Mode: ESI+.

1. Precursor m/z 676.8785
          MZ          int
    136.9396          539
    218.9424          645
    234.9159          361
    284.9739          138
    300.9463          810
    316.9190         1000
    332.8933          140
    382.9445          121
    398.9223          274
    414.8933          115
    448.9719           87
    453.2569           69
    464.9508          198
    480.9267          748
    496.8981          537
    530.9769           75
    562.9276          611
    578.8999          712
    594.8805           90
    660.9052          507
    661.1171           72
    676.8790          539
Reads as inorganic or metal-containing ion. Eluted at 0.4 min.

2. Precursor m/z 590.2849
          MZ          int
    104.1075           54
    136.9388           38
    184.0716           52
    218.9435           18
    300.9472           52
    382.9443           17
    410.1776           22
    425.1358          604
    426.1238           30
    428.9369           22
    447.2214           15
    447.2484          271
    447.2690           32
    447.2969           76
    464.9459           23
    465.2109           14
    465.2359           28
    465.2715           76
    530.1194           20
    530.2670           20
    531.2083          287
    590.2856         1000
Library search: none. No formula scored well. Mass differences fit C3H9N to 531.2083. Fragments with one fitting formula: 104.1075 C5H14NO+. Eluted at 0.5 min.

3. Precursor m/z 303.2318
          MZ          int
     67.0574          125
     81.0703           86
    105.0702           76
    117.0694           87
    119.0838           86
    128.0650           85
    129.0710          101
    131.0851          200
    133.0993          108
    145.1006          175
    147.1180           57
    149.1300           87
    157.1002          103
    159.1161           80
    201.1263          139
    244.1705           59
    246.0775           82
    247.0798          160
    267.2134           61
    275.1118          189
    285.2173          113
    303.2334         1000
Composition C20H31O2+; not identified further. Eluted at 0.8 min.

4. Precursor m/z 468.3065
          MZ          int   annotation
     86.0967           13
    104.1077           57   C5H14NO+
    124.9990           33   C2H6O4P+
    184.0729          501 C5H15NO4P+
    283.1762           13
    285.2433           28  C17H33O3+
    395.1058           11
    423.1559           70
    427.1426           34
    450.2982          113 C22H45NO6P+
    451.1616           22
    455.1686          246
    455.2507           69
    455.2837           11
    466.7968           17
    468.3082         1000  precursor
Ion formula probably C22H47NO7P+. Eluted at 1.0 min.

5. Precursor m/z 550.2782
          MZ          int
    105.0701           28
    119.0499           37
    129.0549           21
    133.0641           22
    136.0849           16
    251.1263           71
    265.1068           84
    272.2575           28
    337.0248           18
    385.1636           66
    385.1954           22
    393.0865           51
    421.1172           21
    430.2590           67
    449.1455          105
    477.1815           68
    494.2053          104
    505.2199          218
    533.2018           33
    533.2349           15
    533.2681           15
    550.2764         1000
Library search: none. No formula scored well. Mass differences fit C2H7N to 505.2199. Fragments with one fitting formula: 105.0701 C8H9+. Eluted at 1.0 min.

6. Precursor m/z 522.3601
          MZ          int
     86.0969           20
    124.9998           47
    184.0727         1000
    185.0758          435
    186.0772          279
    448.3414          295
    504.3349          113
Composition C26H53NO7P+; not identified further. Eluted at 1.2 min.

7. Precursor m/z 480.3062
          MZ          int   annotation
    308.2941           35
    339.2876         1000  C21H39O3+
    419.2555           27
    429.3178          393
    462.2980          135 C23H45NO6P+
    480.3076          756  precursor
Tentatively the lipid LPE 18:1 (C23H46NO7P, [M+H]+). Eluted at 1.8 min.

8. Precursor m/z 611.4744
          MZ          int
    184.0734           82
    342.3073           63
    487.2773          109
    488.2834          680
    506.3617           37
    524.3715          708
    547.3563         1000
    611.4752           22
Ion formula probably C32H67O10+. This ion alone may not settle the call. Much of the strong signal is not assigned to this ion. Eluted at 2.4 min.

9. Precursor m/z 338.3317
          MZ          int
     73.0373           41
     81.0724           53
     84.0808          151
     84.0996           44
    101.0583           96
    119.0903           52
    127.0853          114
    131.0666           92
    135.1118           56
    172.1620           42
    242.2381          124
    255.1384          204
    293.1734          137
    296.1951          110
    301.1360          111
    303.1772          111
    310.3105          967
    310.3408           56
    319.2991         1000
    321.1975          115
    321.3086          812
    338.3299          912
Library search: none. No formula scored well. Fragments with one fitting formula: 135.1118 C5H15N2O2+, 84.0808 C5H10N+. Possible markers: 84.0808 (lysine or pipecolate immonium). Eluted at 3.9 min.

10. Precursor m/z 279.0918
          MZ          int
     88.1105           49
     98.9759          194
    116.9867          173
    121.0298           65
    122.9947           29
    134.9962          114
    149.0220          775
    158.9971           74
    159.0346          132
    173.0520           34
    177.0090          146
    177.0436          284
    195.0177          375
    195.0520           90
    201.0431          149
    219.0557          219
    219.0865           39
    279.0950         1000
Probably not a sample metabolite as such: calcium adduct ion, CaC10H23O4S+. Eluted at 4.2 min.

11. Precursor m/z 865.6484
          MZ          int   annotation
    124.9993           26
    184.0736         1000 C5H15NO4P+
    185.0762           33
    606.5597           20
    628.5349           55
    752.5331           57 C46H75NO5P+
    793.6561           41
    811.6028          150
    811.6672          665
    865.6497          469  precursor
Ion formula probably C49H90N2O8P+. Eluted at 7.4 min.

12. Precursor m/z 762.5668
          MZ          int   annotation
    184.0724          682 C5H15NO4P+
    495.2637           38
    551.3234           45
    607.3920           64 C31H60O9P+
    663.4534          127
    685.4360           40
    708.5125          106 C37H75NO9P+
    750.5580         1000
    760.1561           37
Probably PS O-35:1, C41H80NO9P, as [M+H]+. Eluted at 7.7 min.

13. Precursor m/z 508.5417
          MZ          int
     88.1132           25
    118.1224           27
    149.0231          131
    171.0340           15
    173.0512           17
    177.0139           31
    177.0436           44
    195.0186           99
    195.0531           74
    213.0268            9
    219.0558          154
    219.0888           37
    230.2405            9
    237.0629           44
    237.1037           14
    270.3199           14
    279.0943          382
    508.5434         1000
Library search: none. No formula scored well. Fragments with one fitting formula: 118.1224 C6H16NO+, 88.1132 C5H14N+. Eluted at 8.5 min.

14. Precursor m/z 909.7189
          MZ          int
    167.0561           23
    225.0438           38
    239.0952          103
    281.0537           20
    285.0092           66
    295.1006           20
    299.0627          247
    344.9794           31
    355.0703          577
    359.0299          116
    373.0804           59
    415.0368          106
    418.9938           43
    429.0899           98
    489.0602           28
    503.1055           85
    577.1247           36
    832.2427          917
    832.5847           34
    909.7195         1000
Composition C55H98NaO8+; not identified further. This ion alone may not settle the call. Eluted at 9.0 min.

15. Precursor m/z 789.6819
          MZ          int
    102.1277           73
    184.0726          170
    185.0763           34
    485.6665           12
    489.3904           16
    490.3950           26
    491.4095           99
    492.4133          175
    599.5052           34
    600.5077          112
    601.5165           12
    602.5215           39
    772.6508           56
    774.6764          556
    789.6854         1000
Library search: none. No formula scored well. Mass differences fit NH3 to 772.6508. Fragments with one fitting formula: 102.1277 C6H16N+. Eluted at 9.5 min.

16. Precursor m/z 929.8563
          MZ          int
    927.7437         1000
Ion formula probably C60H113O6+. Eluted at 10.3 min.

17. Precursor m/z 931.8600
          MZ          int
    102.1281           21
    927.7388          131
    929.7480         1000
Ion formula probably C59H112NO6+. What was isolated is the M+1 isotope of that ion. Eluted at 10.3 min.

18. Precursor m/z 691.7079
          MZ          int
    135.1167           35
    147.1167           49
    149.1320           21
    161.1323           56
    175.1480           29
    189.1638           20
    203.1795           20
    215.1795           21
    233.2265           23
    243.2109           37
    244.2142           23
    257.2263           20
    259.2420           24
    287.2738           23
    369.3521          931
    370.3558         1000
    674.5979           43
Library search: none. Formula candidates: C45H91N2O2+, score 0.13. Fragments with one fitting formula: 161.1323 C12H17+. Eluted at 10.6 min.

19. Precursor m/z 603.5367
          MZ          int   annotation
    133.1005           23
    135.1176           45    C10H15+
    147.1155           60    C11H15+
    149.1305           23
    161.1306           50
    175.1476           51    C13H19+
    177.1601           22
    189.1599           33
    201.1635           22
    203.1791           34
    215.1772           50
    217.1917           18
    243.2116           23
    247.2394           23
    257.2278           31
    265.2518           28
    273.2531           22
    299.2745           20
    383.3349          167
    383.3668          872    C28H47+
    601.6024           23
    603.5356         1000  precursor
Ion formula probably C39H71O4+. Eluted at 10.7 min.

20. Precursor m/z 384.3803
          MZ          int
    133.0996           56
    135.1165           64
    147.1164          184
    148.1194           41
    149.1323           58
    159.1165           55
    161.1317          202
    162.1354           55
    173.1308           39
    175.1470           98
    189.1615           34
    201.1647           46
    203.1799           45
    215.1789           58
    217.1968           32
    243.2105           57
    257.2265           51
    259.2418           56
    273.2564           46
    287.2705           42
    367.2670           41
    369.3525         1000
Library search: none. No formula scored well. Fragments with one fitting formula: 159.1165 C12H15+, 149.1323 C11H17+, 135.1165 C10H15+. Eluted at 10.8 min.

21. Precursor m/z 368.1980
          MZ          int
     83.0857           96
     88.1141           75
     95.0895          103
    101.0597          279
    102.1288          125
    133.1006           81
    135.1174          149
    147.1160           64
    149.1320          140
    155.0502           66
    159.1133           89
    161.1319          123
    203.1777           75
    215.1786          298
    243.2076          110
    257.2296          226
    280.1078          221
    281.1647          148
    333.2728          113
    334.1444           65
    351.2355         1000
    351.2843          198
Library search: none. No formula scored well. Fragments with one fitting formula: 135.1174 C10H15+, 102.1288 C6H16N+, 83.0857 C6H11+. Eluted at 11.1 min.

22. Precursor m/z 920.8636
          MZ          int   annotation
    563.5435           23
    565.5561           28
    575.5046          160
    589.5589          184  C39H73O3+
    591.5712          499  C39H75O3+
    593.5875         1000  C39H77O3+
    603.5352          126
    617.5882          578  C41H77O3+
    619.6006           36
    864.8309           21
    873.8298          102 C57H109O5+
    890.8552          574 C57H112NO5+
    920.8714           91  precursor
Ion formula probably C58H114NO6+. Eluted at 11.3 min.

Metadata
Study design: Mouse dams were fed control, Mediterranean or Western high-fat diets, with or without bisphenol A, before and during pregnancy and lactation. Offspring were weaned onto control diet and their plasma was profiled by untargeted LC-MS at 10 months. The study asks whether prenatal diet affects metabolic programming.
Run details: run type: pooled QC
Data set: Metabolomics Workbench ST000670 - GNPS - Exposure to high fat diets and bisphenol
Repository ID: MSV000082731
